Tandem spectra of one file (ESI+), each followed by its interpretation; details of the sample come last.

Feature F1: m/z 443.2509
**large (50-100%)** 443.251 [C20H35N4O7+ (precursor)]
**medium (10-50%)** 116.071 [C5H10NO2+],120.082 [C8H10N+],153.142,181.137,199.148,201.124 [C9H17N2O3+],215.141 [C10H19N2O3+],227.104 [C10H15N2O4+],328.186 [C15H26N3O5+],364.206 [C15H30N3O7+],441.238
**small (0-10%)** 86.097 [C5H12N+],104.055,129.105 [C6H13N2O+],141.103 [C7H13N2O+],147.113 [C6H15N2O2+],154.126,169.092,171.077 [C7H11N2O3+],173.099,183.114 [C9H15N2O2+],183.154,186.119,200.144 [C14H18N+],211.108 [C10H15N2O3+],212.104 [C9H14N3O3+],217.122 [C14H17O2+],228.113 [C13H14N3O+],229.123 [C15H17O2+],229.155 [C11H21N2O3+],230.116 [C9H16N3O4+],245.118,282.181 [C14H24N3O3+],329.184 [C14H25N4O5+],426.236
Annotation: Ion formula probably C20H35N4O7+. Retention 2.0 min.

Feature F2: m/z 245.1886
**large (50-100%)** 86.097 [C5H12N+],245.188 [C12H25N2O3+ (precursor)]
**medium (10-50%)** 129.102 [C6H13N2O+]
**small (0-10%)** 84.080 [C5H10N+],87.099,132.104 [C6H14NO2+],147.115 [C6H15N2O2+],201.119
Annotation: [M+H]+ of C12H24N2O3; probably H-Ile-Leu-OH, CCC(C)C(N)C(=O)NC(CC(C)C)C(=O)O or a near isomer. Likely class: Carboxylic acids and derivatives. Retention 2.1 min.
Ranked candidates for C12H24N2O3 [M+H]+: Leucylleucine, CC(C)CC(N)C(=O)NC(CC(C)C)C(=O)O (30%) | H-Leu-Ile-OH, CCC(C)C(NC(=O)C(N)CC(C)C)C(=O)O (8%) | H-Ile-Leu-OH, CCC(C)C(N)C(=O)NC(CC(C)C)C(=O)O (6%) | Isoleucylisoleucine, CCC(C)C(N)C(=O)NC(C(=O)O)C(C)CC (4%) | something else (52%)

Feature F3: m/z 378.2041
**large (50-100%)** 116.072 [C5H10NO2+],136.077 [C8H10NO+],263.142 [C14H19N2O3+],378.203 [C19H28N3O5+ (precursor)]
**medium (10-50%)** 86.097 [C5H12N+],104.054,120.081 [C8H10N+],181.101 [C14H13+],215.142,231.106,235.147,237.126,246.114 [C14H16NO3+],264.142 [C18H18NO+],279.138,280.138 [C18H18NO2+],376.158,376.198,376.230
**small (0-10%)** 110.069,129.105 [C6H13N2O+],147.113 [C6H15N2O2+],171.114 [C8H15N2O2+],188.072 [C11H10NO2+],209.093 [C10H13N2O3+],217.135 [C13H17N2O+],229.117 [C10H17N2O4+],230.140 [C11H20NO4+],245.132 [C14H17N2O2+],247.122,258.127 [C14H16N3O2+],261.095,261.125 [C14H17N2O3+],264.093,290.150 [C15H20N3O3+],361.181 [C19H25N2O5+]
Annotation: [M+H]+ of C19H27N3O5; a weak lead is Tyr-Val-Pro, CC(C)C(NC(=O)C(N)Cc1ccc(O)cc1)C(=O)N1CCCC1C(=O)O or something close to it. Likely class: Carboxylic acids and derivatives. Retention 2.1 min.
Ranked candidates for C19H27N3O5 [M+H]+: Tyr-Val-Pro, CC(C)C(NC(=O)C(N)Cc1ccc(O)cc1)C(=O)N1CCCC1C(=O)O (11%) | Val-Tyr-Pro, CC(C)C(N)C(=O)NC(Cc1ccc(O)cc1)C(=O)N1CCCC1C(=O)O (8%) | something else (81%)

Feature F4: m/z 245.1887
**large (50-100%)** 86.097 [C5H12N+],245.188 [C12H25N2O3+ (precursor)]
**small (0-10%)** 87.100,132.105 [C6H14NO2+],199.183 [C11H23N2O+]
Annotation: [M+H]+ of C12H24N2O3; probably H-Ile-Leu-OH, CCC(C)C(N)C(=O)NC(CC(C)C)C(=O)O or a near isomer. Likely class: Carboxylic acids and derivatives. Retention 2.1 min.
Ranked candidates for C12H24N2O3 [M+H]+: Leucylleucine, CC(C)CC(N)C(=O)NC(CC(C)C)C(=O)O (30%) | H-Leu-Ile-OH, CCC(C)C(NC(=O)C(N)CC(C)C)C(=O)O (8%) | H-Ile-Leu-OH, CCC(C)C(N)C(=O)NC(CC(C)C)C(=O)O (6%) | Isoleucylisoleucine, CCC(C)C(N)C(=O)NC(C(=O)O)C(C)CC (4%) | something else (52%)

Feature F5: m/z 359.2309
**large (50-100%)** 86.097 [C5H12N+],116.072 [C5H10NO2+],197.131,341.219 [C16H29N4O4+],357.218,359.228 [C16H31N4O5+ (precursor)]
**medium (10-50%)** 84.081 [C5H10N+],118.087 [C5H12NO2+],120.082 [C8H10N+],129.070 [C10H9+],129.107,130.088 [C6H12NO2+],132.105,136.076 [C8H10NO+],138.094,143.121 [C7H15N2O+],147.115 [C6H15N2O2+],171.115 [C8H15N2O2+],183.115 [C9H15N2O2+],187.110 [C8H15N2O3+],189.126 [C8H17N2O3+],196.148,199.111,200.139 [C9H18N3O2+],209.100,214.159 [C15H20N+],227.105 [C10H15N2O4+],227.177 [C12H23N2O2+],228.136 [C10H18N3O3+],229.158,242.152 [C11H20N3O3+],243.136 [C11H19N2O4+],244.139,247.133,340.188,342.219
Annotation: Ion formula probably C16H31N4O5+. This scan alone may not settle the call. Retention 2.1 min.
Ranked candidates for C16H30N4O5 [M+H]+: Leu-Asn-Ile, CCC(C)C(NC(=O)C(CC(N)=O)NC(=O)C(N)CC(C)C)C(=O)O (10%) | Val-Gln-Leu, CC(C)CC(NC(=O)C(CCC(N)=O)NC(=O)C(N)C(C)C)C(=O)O (7%) | Val-Gln-Ile, CCC(C)C(NC(=O)C(CCC(N)=O)NC(=O)C(N)C(C)C)C(=O)O (7%) | something else (76%)

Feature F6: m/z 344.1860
**large (50-100%)** 86.096 [C5H12N+],227.177 [C12H23N2O2+],228.137 [C10H18N3O3+],229.158,344.185 [C15H26N3O6+ (precursor)]
**medium (10-50%)** 84.045 [C4H6NO+],84.082 [C5H10N+],114.056 [C5H8NO2+],116.072 [C5H10NO2+],118.088 [C5H12NO2+],127.086 [C6H11N2O+],129.104 [C6H13N2O+],130.088 [C6H12NO2+],132.103 [C6H14NO2+],136.078 [C8H10NO+],155.083 [C7H11N2O2+],155.119 [C8H15N2O+],157.104 [C12H13+],157.136,171.115 [C8H15N2O2+],181.102 [C14H13+],187.110 [C8H15N2O3+],189.126 [C8H17N2O3+],199.184 [C11H23N2O+],200.144 [C14H18N+],209.095 [C10H13N2O3+],212.103 [C9H14N3O3+],213.092 [C14H13O2+],215.141 [C10H19N2O3+],225.126 [C11H17N2O3+],230.161,326.169 [C15H24N3O5+],327.164,342.197
**small (0-10%)** 185.092 [C8H13N2O3+],325.173
Annotation: Ion formula probably C15H26N3O6+. This scan alone may not settle the call. Retention 2.1 min.

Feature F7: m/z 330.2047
**large (50-100%)** 86.096 [C5H12N+],116.072 [C5H10NO2+],187.146 [C9H19N2O2+],215.143,330.205 [C15H28N3O5+ (precursor)]
**medium (10-50%)** 84.043 [C4H6NO+],84.079,110.072 [C5H8N3+],120.082 [C8H10N+],129.105,136.077 [C8H10NO+],143.119 [C7H15N2O+],147.114 [C6H15N2O2+],156.074,157.138,159.079 [C6H11N2O3+],159.092 [C10H11N2+],171.115 [C8H15N2O2+],185.167 [C10H21N2O+],187.110 [C8H15N2O3+],199.108 [C9H15N2O3+],213.160 [C11H21N2O2+],229.156 [C11H21N2O3+],303.697,320.671,322.147,323.200,328.184,328.225
**small (0-10%)** 186.175,209.133,243.138,244.112,259.147 [C15H19N2O2+],282.188,319.171
Annotation: Ion formula probably C15H28N3O5+. Likely class: Carboxylic acids and derivatives. Retention 2.1 min.
Ranked candidates for C15H27N3O5 [M+H]+: Thr-Leu-Pro, CC(C)CC(NC(=O)C(N)C(C)O)C(=O)N1CCCC1C(=O)O (15%) | Thr-Ile-Pro, CCC(C)C(NC(=O)C(N)C(C)O)C(=O)N1CCCC1C(=O)O (12%) | Ile-Thr-Pro, CCC(C)C(N)C(=O)NC(C(=O)N1CCCC1C(=O)O)C(C)O (9%) | Leu-Thr-Pro, CC(C)CC(N)C(=O)NC(C(=O)N1CCCC1C(=O)O)C(C)O (9%) | something else (55%)

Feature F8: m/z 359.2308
**large (50-100%)** 86.097 [C5H12N+],116.071 [C5H10NO2+],132.102 [C6H14NO2+],197.132,199.112 [C14H15O+],227.102 [C10H15N2O4+],229.158,341.222 [C16H29N4O4+],357.224,359.228
**medium (10-50%)** 110.071 [C5H8N3+],118.087 [C5H12NO2+],120.081 [C8H10N+],129.067 [C5H9N2O2+],129.103 [C6H13N2O+],136.076 [C8H10NO+],138.097,143.122,147.115 [C6H15N2O2+],169.135 [C9H17N2O+],171.113 [C8H15N2O2+],181.103 [C14H13+],182.129 [C9H16N3O+],183.116,189.126,196.148,199.183 [C11H23N2O+],200.141 [C9H18N3O2+],210.123,214.157 [C10H20N3O2+],215.142 [C10H19N2O3+],227.175 [C12H23N2O2+],242.153 [C11H20N3O3+],243.138,261.147 [C11H21N2O5+],342.207 [C16H28N3O5+]
Annotation: [M+H]+ of C16H30N4O5; a weak lead is Gln-Val-Leu, CC(C)CC(NC(=O)C(NC(=O)C(N)CCC(N)=O)C(C)C)C(=O)O or something close to it. Retention 2.1 min.

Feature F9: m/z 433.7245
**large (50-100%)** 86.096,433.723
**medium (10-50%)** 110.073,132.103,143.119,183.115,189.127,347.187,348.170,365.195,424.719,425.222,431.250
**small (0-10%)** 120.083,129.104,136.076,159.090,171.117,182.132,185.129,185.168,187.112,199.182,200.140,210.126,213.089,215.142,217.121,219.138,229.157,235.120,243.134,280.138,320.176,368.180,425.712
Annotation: Low-mass fragments fit 86.096 C5H12N+. Commonly read as 86.096 (leucine or isoleucine immonium), though other structures fit. Retention 2.1 min.

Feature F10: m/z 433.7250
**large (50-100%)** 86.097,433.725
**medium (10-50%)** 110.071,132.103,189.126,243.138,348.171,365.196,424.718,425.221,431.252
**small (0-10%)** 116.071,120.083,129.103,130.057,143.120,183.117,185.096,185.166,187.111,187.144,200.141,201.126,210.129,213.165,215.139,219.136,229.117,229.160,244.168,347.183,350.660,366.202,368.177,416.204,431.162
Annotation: Low-mass fragments fit 116.071 C5H10NO2+, 86.097 C5H12N+. Commonly read as 86.097 (leucine or isoleucine immonium), though other structures fit. Retention 2.1 min.

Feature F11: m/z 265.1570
**large (50-100%)** 120.082 [C8H10N+],265.157 [C14H21N2O3+ (precursor)]
**medium (10-50%)** 86.096 [C5H12N+],116.073 [C5H10NO2+],121.084,166.089 [C9H12NO2+],248.129 [C14H18NO3+],263.146
**small (0-10%)** 84.081 [C5H10N+],100.046,100.077 [C5H10NO+],101.073 [C4H9N2O+],103.055 [C8H7+],104.053,110.078,117.075,118.086 [C5H12NO2+],121.035,121.066 [C8H9O+],129.105 [C6H13N2O+],130.057,143.121,148.123,156.078,166.065 [C12H8N+],169.136 [C9H17N2O+],186.101,193.114,202.128,204.095,219.149 [C13H19N2O+],249.130,254.153
Annotation: C14H21N2O3+; most likely C14H20N2O3 as [M+H]+. No structure assigned. Likely class: Carboxylic acids and derivatives. Retention 2.2 min.
Ranked candidates for C14H20N2O3 [M+H]+: 2-(5-aminopentanoylamino)-3-phenylpropanoic acid, NCCCCC(=O)NC(Cc1ccccc1)C(=O)O (22%) | 2-(4-aminopentanoylamino)-3-phenylpropanoic acid, CC(N)CCC(=O)NC(Cc1ccccc1)C(=O)O (5%) | Phenamide, CC(C)(N)CC(=O)NC(Cc1ccccc1)C(=O)O (3%) | something else (70%)

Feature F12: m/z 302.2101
**large (50-100%)** 86.097 [C5H12N+],157.135 [C8H17N2O+],185.131 [C9H17N2O2+]
**medium (10-50%)** 116.071 [C5H10NO2+],120.084,143.120 [C7H15N2O+],171.113 [C8H15N2O2+],186.137,201.125 [C9H17N2O3+],302.209 [C14H28N3O4+ (precursor)]
**small (0-10%)** 84.043 [C4H6NO+],84.082 [C5H10N+],88.041 [C3H6NO2+],110.071 [C5H8N3+],118.084,129.103 [C6H13N2O+],130.069,130.100,132.102 [C6H14NO2+],158.139,170.064,172.117,173.094 [C7H13N2O3+],173.129 [C8H17N2O2+],231.175,260.196 [C12H26N3O3+],283.174,284.203,285.168,292.186,300.193
Annotation: C14H28N3O4+; most likely C14H27N3O4 as [M+H]+. No structure assigned. This scan alone may not settle the call. Retention 2.2 min.
Ranked candidates for C14H27N3O4 [M+H]+: Ala-Leu-Val, CC(C)CC(NC(=O)C(C)N)C(=O)NC(C(=O)O)C(C)C (16%) | Ala-Ile-Val, CCC(C)C(NC(=O)C(C)N)C(=O)NC(C(=O)O)C(C)C (8%) | Ala-Val-Leu, CC(C)CC(NC(=O)C(NC(=O)C(C)N)C(C)C)C(=O)O (3%) | something else (73%)

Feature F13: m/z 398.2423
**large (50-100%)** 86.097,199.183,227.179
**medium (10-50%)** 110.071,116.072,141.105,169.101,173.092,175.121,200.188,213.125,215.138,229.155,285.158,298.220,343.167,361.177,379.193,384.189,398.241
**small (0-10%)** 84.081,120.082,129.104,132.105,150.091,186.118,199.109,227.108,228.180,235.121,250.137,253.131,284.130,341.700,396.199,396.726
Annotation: Low-mass fragments fit 141.105 C7H13N2O+, 116.072 C5H10NO2+, 86.097 C5H12N+, 84.081 C5H10N+. Commonly read as 86.097 (leucine or isoleucine immonium), though other structures fit. Retention 2.2 min.

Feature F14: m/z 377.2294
**large (50-100%)** 86.097 [C5H12N+],200.131 [C10H18NO3+],323.199 [C17H27N2O4+],341.210 [C17H29N2O5+],377.228 [C17H33N2O7+ (precursor)]
**medium (10-50%)** 110.072,116.074,120.082 [C8H10N+],129.103 [C6H13N2O+],130.068 [C9H8N+],136.077 [C8H10NO+],140.073 [C7H10NO2+],147.114 [C6H15N2O2+],155.120 [C8H15N2O+],164.111,166.124 [C10H16NO+],171.113 [C8H15N2O2+],182.120 [C10H16NO2+],185.091 [C8H13N2O3+],197.133 [C15H17+],201.126 [C9H17N2O3+],213.092,215.141 [C10H19N2O3+],218.144,228.134,229.120 [C10H17N2O4+],244.134 [C15H18NO2+],247.122,261.124 [C14H17N2O3+],277.195 [C16H25N2O2+],324.206,342.214,359.219 [C17H31N2O6+],360.188,375.176,375.225
Annotation: C17H33N2O7+; most likely C17H32N2O7 as [M+H]+. No structure assigned. Retention 2.2 min.

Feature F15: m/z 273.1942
**large (50-100%)** 160.111 [C11H14N+],273.194 [C12H25N4O3+ (precursor)]
**medium (10-50%)** 86.096 [C5H12N+],120.081 [C8H10N+],168.141 [C10H18NO+],214.145 [C11H20NO3+]
**small (0-10%)** 84.079,110.133,112.113 [C7H14N+],129.102 [C6H13N2O+],132.105,137.063,147.121,155.110,156.075,159.114 [C7H15N2O2+],161.115,167.154 [C10H19N2+],169.139,181.092,192.141,203.148,209.156,210.161 [C11H20N3O+],211.112,213.160 [C11H21N2O2+],215.149,225.129,226.126,231.137,231.173 [C11H23N2O3+],244.165 [C11H22N3O3+],249.190,250.143,256.182,271.019
Annotation: C12H25N4O3+; most likely C12H24N4O3 as [M+H]+. No structure assigned. Likely class: Carboxylic acids and derivatives. This scan alone may not settle the call. Retention 2.2 min.
Ranked candidates for C12H24N4O3 [M+H]+: CCC(C)C(NC(=O)CCCCNC(=N)N)C(=O)O (in silico) (11%) | CC(C)CC(NC(=O)CCCCNC(=N)N)C(=O)O (in silico) (7%) | something else (82%)

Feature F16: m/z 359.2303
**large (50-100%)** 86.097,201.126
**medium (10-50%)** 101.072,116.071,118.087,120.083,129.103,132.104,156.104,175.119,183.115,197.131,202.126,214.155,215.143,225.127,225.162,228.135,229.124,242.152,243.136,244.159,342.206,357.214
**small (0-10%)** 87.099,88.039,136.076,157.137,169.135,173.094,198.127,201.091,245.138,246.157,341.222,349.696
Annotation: Ranked ion formulas (unconfirmed): C16H31N4O5+ (score 0.74, explains 100%). The first would be C16H30N4O5 as [M+H]+. Assuming C16H31N4O5+: fragment formulas: 342.206 C16H28N3O5+, 341.222 C16H29N4O4+, 243.136 C11H19N2O4+, 242.152 C11H20N3O3+, 228.135 C10H18N3O3+, 225.162 C12H21N2O2+, 214.155 C10H20N3O2+, 202.126 C13H16NO+, 201.126 C9H17N2O3+, 201.091 C13H13O2+, 197.131 C10H17N2O2+, 183.115 C9H15N2O2+, 175.119 C6H15N4O2+, 173.094 C7H13N2O3+, 169.135 C9H17N2O+, 156.104 C8H14NO2+, 136.076 C8H10NO+, 132.104 C6H14NO2+, 129.103 C6H13N2O+, 120.083 C8H10N+, 118.087 C5H12NO2+, 116.071 C5H10NO2+, 101.072 C4H9N2O+, 88.039 C3H6NO2+, 86.097 C5H12N+. Precursor loses NH3 to 342.206. Retention 2.2 min.

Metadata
Organism or sample type: Mus musculus
Mass spectrometer: maXis
Study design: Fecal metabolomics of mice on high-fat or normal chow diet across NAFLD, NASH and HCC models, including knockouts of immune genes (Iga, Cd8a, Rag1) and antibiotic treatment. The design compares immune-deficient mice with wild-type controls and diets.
Antibiotics: none
Health: NASH, HCC, CD8KO
Method: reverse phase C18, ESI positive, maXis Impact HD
Extract: ethanol-water (9:1)
Time: 11 months
Genotype: Cd8a knockout
Treatment: high-fat diet
Material: feces
Strain: C57Bl/6
Data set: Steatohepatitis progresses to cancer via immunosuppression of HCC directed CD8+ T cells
